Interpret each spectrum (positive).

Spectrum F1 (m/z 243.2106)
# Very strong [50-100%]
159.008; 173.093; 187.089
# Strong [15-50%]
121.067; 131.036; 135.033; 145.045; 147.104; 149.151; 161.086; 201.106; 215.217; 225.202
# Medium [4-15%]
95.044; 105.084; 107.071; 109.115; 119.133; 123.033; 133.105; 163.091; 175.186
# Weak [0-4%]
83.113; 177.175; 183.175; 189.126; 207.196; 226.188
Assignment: Ion formula C18H27+; adduct and structure open. This scan alone may not settle the call. Much of the strong signal is not assigned to this ion. Eluted at 633 s.

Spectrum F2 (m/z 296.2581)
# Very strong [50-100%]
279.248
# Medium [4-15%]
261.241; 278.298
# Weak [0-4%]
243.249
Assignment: Tentative composition C18H34NO2+. Much of the strong signal is not assigned to this ion. Eluted at 634 s.

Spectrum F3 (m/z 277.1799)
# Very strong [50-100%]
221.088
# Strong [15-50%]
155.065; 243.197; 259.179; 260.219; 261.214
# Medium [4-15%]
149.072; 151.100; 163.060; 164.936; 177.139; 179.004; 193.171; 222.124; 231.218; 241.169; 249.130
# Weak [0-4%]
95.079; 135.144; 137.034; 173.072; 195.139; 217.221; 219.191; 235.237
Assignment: Tentative composition C17H25O3+. This scan alone may not settle the call. Much of the strong signal is not assigned to this ion. Eluted at 637 s.

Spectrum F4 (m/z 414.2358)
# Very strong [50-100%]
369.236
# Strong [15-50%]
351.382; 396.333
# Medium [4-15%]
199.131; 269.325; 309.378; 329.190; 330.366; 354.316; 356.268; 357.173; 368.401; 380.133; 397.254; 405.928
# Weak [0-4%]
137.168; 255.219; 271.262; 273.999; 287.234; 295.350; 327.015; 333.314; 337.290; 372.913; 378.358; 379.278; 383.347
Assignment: Ion formula C21H33N3NaO4+; adduct and structure open. This ion alone may not settle the call. Eluted at 642 s.

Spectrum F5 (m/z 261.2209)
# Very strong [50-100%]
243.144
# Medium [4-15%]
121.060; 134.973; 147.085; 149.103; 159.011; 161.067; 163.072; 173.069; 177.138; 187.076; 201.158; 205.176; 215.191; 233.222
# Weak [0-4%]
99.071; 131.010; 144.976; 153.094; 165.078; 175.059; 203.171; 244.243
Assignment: Tentative composition C18H29O+. This scan alone may not settle the call. Much of the strong signal is not assigned to this ion. Eluted at 622 s.

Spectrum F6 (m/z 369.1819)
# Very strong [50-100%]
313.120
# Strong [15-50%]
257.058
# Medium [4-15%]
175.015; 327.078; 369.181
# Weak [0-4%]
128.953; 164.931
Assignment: Neutral losses: C4H8 to 313.120. Formula candidates: C19H30O5P+, score 0.67; C24H26NaO2+, score 0.12. Top candidate: [M+H]+ of C19H29O5P. Assuming C19H30O5P+: fragment formulas: 313.120 C15H22O5P+, 257.058 C11H14O5P+, 175.015 C6H8O4P+. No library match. Eluted at 623 s.

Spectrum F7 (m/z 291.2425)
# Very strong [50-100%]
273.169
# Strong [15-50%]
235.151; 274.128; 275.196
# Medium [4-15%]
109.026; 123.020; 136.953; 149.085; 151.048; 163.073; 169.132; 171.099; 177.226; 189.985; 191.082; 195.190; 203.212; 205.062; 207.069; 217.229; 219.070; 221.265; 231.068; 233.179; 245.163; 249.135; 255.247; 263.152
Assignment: Tentative composition C18H31N2O+. This scan alone may not settle the call. Eluted at 629 s.

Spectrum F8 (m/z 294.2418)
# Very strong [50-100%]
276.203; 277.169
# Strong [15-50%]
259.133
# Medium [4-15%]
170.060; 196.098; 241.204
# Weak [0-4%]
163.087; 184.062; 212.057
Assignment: Tentative composition C18H32NO2+. This scan alone may not settle the call. Much of the strong signal is not assigned to this ion. Eluted at 628 s.

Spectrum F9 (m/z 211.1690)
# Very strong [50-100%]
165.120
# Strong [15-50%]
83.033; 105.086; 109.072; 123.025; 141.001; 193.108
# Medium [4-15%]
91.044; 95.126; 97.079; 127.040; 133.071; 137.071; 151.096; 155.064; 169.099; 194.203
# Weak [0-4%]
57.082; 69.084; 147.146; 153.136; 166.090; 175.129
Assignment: Tentative composition C13H23O2+. This scan alone may not settle the call. Much of the strong signal is not assigned to this ion. Eluted at 625 s.

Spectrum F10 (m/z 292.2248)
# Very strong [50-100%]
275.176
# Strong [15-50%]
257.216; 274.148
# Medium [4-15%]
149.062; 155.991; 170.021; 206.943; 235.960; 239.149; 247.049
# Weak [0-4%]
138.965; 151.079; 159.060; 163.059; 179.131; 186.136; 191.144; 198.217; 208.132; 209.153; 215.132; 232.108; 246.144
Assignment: Tentative composition C16H31NNaO2+. This ion alone may not settle the call. Eluted at 626 s.

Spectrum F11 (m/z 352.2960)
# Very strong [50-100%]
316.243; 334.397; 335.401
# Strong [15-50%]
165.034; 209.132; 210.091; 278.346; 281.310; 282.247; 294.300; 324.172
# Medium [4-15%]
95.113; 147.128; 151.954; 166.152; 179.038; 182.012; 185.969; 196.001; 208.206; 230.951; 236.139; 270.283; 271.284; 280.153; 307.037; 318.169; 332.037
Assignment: Tentative composition C20H38N3O2+. This scan alone may not settle the call. Much of the strong signal is not assigned to this ion. Eluted at 652 s.

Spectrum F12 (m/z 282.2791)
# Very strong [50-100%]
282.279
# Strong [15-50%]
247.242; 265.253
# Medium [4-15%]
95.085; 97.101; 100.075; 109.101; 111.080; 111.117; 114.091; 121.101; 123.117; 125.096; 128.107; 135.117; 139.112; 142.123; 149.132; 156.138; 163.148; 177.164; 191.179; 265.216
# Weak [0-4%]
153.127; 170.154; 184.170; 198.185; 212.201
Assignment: Tentatively the lipid FA 18:1 amide (C18H35NO, [M+H]+). Eluted at 649 s.
Peak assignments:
282.279: precursor
265.253: C18H33O+ (NH3 lost)
247.242: C18H31+ (H2O + NH3 lost)
212.201: C13H26NO+ (C5H10 lost)
198.185: C12H24NO+ (C6H12 lost)
184.170: C11H22NO+ (C7H14 lost)
170.154: C10H20NO+
156.138: C9H18NO+
153.127: C10H17O+
149.132: C11H17+
142.123: C8H16NO+
139.112: C9H15O+
135.117: C10H15+
128.107: C7H14NO+
125.096: C8H13O+
123.117: C9H15+
121.101: C9H13+
114.091: C6H12NO+
111.117: C8H15+
111.080: C7H11O+
109.101: C8H13+
100.075: C5H10NO+
97.101: C7H13+
95.085: C7H11+

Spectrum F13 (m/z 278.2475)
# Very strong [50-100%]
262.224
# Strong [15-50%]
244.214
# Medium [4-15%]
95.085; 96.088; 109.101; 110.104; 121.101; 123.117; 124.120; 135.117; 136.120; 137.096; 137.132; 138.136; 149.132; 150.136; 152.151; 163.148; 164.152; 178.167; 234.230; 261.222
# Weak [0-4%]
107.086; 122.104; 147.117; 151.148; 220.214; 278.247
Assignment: Ion formula C18H32NO+; adduct and structure open. This scan alone may not settle the call. Much of the strong signal is not assigned to this ion. Eluted at 640 s.

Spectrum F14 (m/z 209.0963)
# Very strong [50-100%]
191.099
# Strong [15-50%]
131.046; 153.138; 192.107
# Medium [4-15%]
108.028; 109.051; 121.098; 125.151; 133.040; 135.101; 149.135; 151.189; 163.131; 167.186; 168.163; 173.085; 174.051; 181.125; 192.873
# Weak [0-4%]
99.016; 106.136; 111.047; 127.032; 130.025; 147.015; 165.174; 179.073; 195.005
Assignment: Tentative composition C15H13O+. This scan alone may not settle the call. Much of the strong signal is not assigned to this ion. Eluted at 654 s.

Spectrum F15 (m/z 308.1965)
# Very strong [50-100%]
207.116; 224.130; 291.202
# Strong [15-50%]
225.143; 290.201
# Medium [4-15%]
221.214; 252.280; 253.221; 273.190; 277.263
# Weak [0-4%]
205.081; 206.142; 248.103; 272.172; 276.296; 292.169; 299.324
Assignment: Ion formula C16H26N3O3+; adduct and structure open. This scan alone may not settle the call. Much of the strong signal is not assigned to this ion. Eluted at 643 s.

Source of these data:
Source: Homo sapiens
Acquired on: LTQ Orbitrap Velos
Material: Calu-3 2B4 cells
Time: 18 hours
Method: lipidomics, positive mode
Treatment: MERS-CoV delta35 mutant infection
Study: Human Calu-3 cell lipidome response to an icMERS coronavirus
